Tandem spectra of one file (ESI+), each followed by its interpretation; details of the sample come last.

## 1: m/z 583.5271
95.081 <147>,
97.082 <98>,
214.139 <94>,
299.250 <685>,
300.263 <277>,
327.262 <107>,
341.308 <1000> = C21H41O3+,
342.301 <201>,
565.512 <362> = C36H69O4+ (H2O lost),
566.520 <239>
What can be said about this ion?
C36H71O5+; most likely C36H70O5 as [M+H]+. No structure assigned. This scan alone may not settle the call. Confidence 0.70. It comes off at 579 s.

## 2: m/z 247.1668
107.966 <92>,
124.087 <1000> = C6H10N3+,
125.088 <107>,
159.081 <90>,
189.116 <194>,
206.133 <108>,
247.170 <258>
Identity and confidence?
Best ion formula, uncertain: C12H19N6+. This scan alone may not settle the call. Confidence 0.83. It comes off at 487 s.

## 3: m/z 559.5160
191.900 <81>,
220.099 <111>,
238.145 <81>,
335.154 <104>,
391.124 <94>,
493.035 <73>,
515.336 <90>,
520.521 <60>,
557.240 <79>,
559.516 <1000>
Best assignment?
Best ion formula, uncertain: C34H68N2NaO2+. Another ion of the same compound would help confirm this. It comes off at 515 s.

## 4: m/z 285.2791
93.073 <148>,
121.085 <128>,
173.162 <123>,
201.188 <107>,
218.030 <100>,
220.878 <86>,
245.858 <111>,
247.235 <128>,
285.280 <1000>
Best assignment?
The ion is C18H37O2+. This scan alone may not settle the call. It comes off at 491 s.

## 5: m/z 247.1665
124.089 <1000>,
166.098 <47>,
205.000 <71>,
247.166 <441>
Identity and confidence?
Best ion formula, uncertain: C12H19N6+. This scan alone may not settle the call. Some main peaks are unassigned, so the spectrum may be mixed. It comes off at 590 s.

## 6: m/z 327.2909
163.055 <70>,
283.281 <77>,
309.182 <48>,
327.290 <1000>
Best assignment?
Best ion formula, uncertain: C20H39O3+. May be an in-source fragment. It comes off at 558 s.

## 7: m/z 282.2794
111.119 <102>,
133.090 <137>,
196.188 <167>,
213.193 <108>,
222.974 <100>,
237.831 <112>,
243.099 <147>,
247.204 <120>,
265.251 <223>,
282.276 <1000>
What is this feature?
The ion is C18H36NO+. This scan alone may not settle the call. It comes off at 436 s.

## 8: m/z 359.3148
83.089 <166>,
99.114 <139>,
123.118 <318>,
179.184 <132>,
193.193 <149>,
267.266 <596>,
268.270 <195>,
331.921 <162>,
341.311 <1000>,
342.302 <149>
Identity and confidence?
The ion is C21H43O4+. This scan alone may not settle the call. Some main peaks are unassigned, so the spectrum may be mixed. It comes off at 471 s.

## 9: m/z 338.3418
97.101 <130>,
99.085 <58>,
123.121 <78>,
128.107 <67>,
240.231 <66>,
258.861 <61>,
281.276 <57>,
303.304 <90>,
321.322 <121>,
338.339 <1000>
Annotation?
Best ion formula, uncertain: C22H44NO+. It comes off at 503 s.

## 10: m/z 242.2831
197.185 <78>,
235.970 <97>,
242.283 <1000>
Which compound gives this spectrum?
Best ion formula, uncertain: C16H36N+. This scan alone may not settle the call. It comes off at 373 s.

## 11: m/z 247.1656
107.051 <157>,
107.960 <114>,
124.055 <123>,
124.087 <1000> = C6H10N3+,
206.137 <149>,
247.166 <343> = C12H19N6+ (precursor)
Which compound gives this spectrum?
The ion is C12H19N6+. This scan alone may not settle the call. Confidence 0.92. It comes off at 455 s.

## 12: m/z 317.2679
81.070 <293> = C6H9+,
97.101 <172> = C7H13+,
109.104 <298>,
111.116 <245> = C8H15+,
123.115 <275> = C9H15+,
151.159 <149>,
243.217 <144>,
256.219 <199>,
299.258 <1000> = C18H35O3+ (H2O lost),
300.253 <179>
What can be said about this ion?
Tentatively the lipid MG 15:0 (C18H36O4, [M+H]+). Confidence 0.62. It comes off at 400 s.

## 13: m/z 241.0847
183.085 <220>,
209.039 <272>,
209.061 <1000> = C14H9O2+ (CH4O lost),
209.094 <47>
What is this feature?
Likely Methyl 2-benzoylbenzoate, COC(=O)c1ccccc1C(=O)c1ccccc1 (C15H12O3, [M+H]+). Class: Benzene and substituted derivatives. This scan alone may not settle the call. Confidence 0.73. It comes off at 290 s.
Ranked candidates for C15H12O3 [M+H]+: Methyl 2-benzoylbenzoate, COC(=O)c1ccccc1C(=O)c1ccccc1 (0.73) | none of these (0.27)

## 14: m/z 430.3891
311.293 <939> = C20H39O2+,
312.301 <110>,
362.910 <40>,
430.389 <1000> = C25H52NO4+ (precursor)
Which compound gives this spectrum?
[M]+ of C25H52NO4; a weak lead is bis(2-hydroxyethyl)-methyl-(2-octadecanoyloxyethyl)azanium, CCCCCCCCCCCCCCCCCC(=O)OCC[N+](C)(CCO)CCO or something close to it. Confidence 0.61. It comes off at 415 s.
Ranked candidates: bis(2-hydroxyethyl)-methyl-(2-octadecanoyloxyethyl)azanium, CCCCCCCCCCCCCCCCCC(=O)OCC[N+](C)(CCO)CCO as [M]+ (0.61) | 2-(2-prop-2-enoxyethoxy)ethyl octadecanoate, C=CCOCCOCCOC(=O)CCCCCCCCCCCCCCCCC as [M+NH4]+ (0.04) | 2-[2-[2-(methylamino)ethoxy]ethoxy]ethyl octadecanoate, CCCCCCCCCCCCCCCCCC(=O)OCCOCCOCCNC as [M+H]+ (0.03) | none of these (0.32)

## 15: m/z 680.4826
383.138 <463> = C22H24O4P+,
495.278 <834>,
496.275 <347>,
551.321 <368> = C34H48O4P+,
607.384 <337> = C38H56O4P+ (C4H11N lost),
663.450 <1000> = C42H64O4P+ (NH3 lost),
664.419 <287>,
664.461 <684>,
665.459 <308>,
677.386 <274>
What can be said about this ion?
Best ion formula, uncertain: C42H67NO4P+. Class: Organic phosphoric acids and derivatives. This scan alone may not settle the call. Confidence 0.82. It comes off at 556 s.

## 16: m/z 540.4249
185.042 <64> = C8H9O5+,
224.878 <59>,
245.053 <67>,
283.266 <237>,
309.083 <51>,
327.830 <51>,
340.321 <626> = C21H42NO2+,
341.328 <313>,
404.914 <64>,
540.428 <1000> = C31H58NO6+ (precursor)
Best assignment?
Best ion formula, uncertain: C31H58NO6+. This scan alone may not settle the call. Confidence 0.71. It comes off at 408 s.

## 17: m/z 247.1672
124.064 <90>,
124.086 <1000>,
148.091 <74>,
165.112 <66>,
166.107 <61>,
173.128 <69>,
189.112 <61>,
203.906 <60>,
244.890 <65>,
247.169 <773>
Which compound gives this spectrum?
The ion at 124.086 would be the monomer if this is a proton-bound dimer. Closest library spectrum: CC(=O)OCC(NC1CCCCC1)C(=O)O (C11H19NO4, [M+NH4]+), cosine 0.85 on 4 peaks; too weak to name it. No confident formula. It comes off at 598 s.

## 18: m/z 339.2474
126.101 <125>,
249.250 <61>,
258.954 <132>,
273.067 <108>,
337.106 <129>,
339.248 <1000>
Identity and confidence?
Best ion formula, uncertain: C18H36NaO4+. Another ion of the same compound would help confirm this. It comes off at 400 s.

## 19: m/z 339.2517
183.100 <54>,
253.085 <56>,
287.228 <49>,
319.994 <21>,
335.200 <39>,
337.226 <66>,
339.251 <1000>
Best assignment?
Best ion formula, uncertain: C18H36NaO4+. Another ion of the same compound would help confirm this. It comes off at 407 s.

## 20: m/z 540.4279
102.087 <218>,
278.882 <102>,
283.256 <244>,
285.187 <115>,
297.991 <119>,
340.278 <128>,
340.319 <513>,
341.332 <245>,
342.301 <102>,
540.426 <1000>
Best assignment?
Best ion formula, uncertain: C31H58NO6+. This scan alone may not settle the call. It comes off at 407 s.

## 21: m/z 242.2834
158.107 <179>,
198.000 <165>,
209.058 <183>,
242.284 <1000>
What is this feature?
Best ion formula, uncertain: C16H36N+. It comes off at 362 s.

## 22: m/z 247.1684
107.971 <141>,
110.072 <163> = C5H8N3+,
118.950 <121>,
124.088 <688> = C6H10N3+,
125.092 <214>,
160.911 <65>,
187.140 <45>,
195.102 <256>,
247.165 <1000> = C12H19N6+ (precursor)
What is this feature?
The ion is C12H19N6+. This scan alone may not settle the call. Confidence 0.91. It comes off at 589 s.

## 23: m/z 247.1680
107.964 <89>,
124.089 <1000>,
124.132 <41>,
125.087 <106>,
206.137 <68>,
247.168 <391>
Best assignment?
Best ion formula, uncertain: C12H19N6+. This scan alone may not settle the call. Some main peaks are unassigned, so the spectrum may be mixed. It comes off at 488 s.

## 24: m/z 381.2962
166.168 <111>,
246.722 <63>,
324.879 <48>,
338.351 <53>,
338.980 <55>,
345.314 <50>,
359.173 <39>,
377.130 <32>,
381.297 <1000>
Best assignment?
Best ion formula, uncertain: C21H42NaO4+. Another ion of the same compound would help confirm this. It comes off at 468 s.

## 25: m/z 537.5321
239.166 <62>,
281.299 <215>,
282.280 <1000> = C18H36NO+,
283.282 <111>,
299.308 <241> = C18H39N2O+,
300.306 <117>,
309.331 <42>,
494.807 <47>,
537.537 <441> = C34H69N2O2+ (precursor)
Identity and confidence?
[M+H]+ of C34H68N2O2; a weak lead is N-[2-(hexadecanoylamino)ethyl]hexadecanamide, CCCCCCCCCCCCCCCC(=O)NCCNC(=O)CCCCCCCCCCCCCCC or something close to it. Class: Fatty Acyls. This scan alone may not settle the call. Confidence 0.63. It comes off at 510 s.
Ranked candidates for C34H68N2O2 [M+H]+: N-[2-(hexadecanoylamino)ethyl]hexadecanamide, CCCCCCCCCCCCCCCC(=O)NCCNC(=O)CCCCCCCCCCCCCCC (0.63) | none of these (0.37)

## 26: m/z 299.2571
167.985 <38>,
195.102 <80>,
207.211 <101> = C15H27+ (C3H8O3 lost),
283.225 <74> = C17H31O3+ (CH4 lost),
299.258 <1000> = C18H35O3+ (precursor)
Which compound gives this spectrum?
C18H35O3+; most likely C18H34O3 as [M+H]+. No structure assigned. Confidence 0.74. It comes off at 559 s.
Ranked candidates for C18H34O3 [M+H]+: FA 18:1+1O, CCCCCCCCC1OC1CCCCCCCC(=O)O (0.14) | none of these (0.86)

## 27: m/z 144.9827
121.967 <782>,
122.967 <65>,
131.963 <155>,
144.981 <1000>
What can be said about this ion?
Reads as iron adduct ion (FeC3H7NO2+). This scan alone may not settle the call. Confidence 0.93. It comes off at 524 s.

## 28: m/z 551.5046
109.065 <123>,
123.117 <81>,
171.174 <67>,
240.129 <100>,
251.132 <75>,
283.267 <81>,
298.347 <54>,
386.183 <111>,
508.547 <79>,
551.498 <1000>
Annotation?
Best ion formula, uncertain: C35H67O4+. Another ion of the same compound would help confirm this. It comes off at 558 s.

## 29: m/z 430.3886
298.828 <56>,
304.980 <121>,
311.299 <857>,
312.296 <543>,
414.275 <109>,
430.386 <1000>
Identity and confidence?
Best ion formula, uncertain: C25H52NO4+. Some main peaks are unassigned, so the spectrum may be mixed. It comes off at 419 s.

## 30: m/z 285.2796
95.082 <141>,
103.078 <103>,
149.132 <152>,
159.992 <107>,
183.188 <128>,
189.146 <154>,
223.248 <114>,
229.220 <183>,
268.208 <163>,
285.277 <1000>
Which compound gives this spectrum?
Best ion formula, uncertain: C18H37O2+. This scan alone may not settle the call. It comes off at 490 s.

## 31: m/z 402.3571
191.153 <83>,
283.264 <1000> = C18H35O2+,
284.268 <277>,
402.356 <1000> = C23H48NO4+ (precursor)
Identity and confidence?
[M]+ of C23H48NO4; a weak lead is 2-hexadecanoyloxyethyl-bis(2-hydroxyethyl)-methylazanium, CCCCCCCCCCCCCCCC(=O)OCC[N+](C)(CCO)CCO or something close to it. This scan alone may not settle the call. Confidence 0.64. It comes off at 376 s.
Ranked candidates: 2-hexadecanoyloxyethyl-bis(2-hydroxyethyl)-methylazanium, CCCCCCCCCCCCCCCC(=O)OCC[N+](C)(CCO)CCO as [M]+ (0.64) | 2-[2-[2-(methylamino)ethoxy]ethoxy]ethyl hexadecanoate, CCCCCCCCCCCCCCCC(=O)OCCOCCOCCNC as [M+H]+ (0.03) | none of these (0.33)

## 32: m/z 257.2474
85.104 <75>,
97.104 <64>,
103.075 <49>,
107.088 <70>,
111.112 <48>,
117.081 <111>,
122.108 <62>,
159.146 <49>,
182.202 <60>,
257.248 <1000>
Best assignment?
Best ion formula, uncertain: C16H33O2+. It comes off at 456 s.

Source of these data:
Source: Staphylococcus aureus
MS platform: maXis
Preparation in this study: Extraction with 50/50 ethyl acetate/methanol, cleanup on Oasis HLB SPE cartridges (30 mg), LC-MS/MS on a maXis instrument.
Material: bacterial isolate extract
Extract: ethyl acetate/methanol 50/50, SPE Oasis HLB
Clinical group: atopic dermatitis
Title: Staphylococcus aureus with Solid Phase Extraction
Keywords: metabolomics, LC-MS
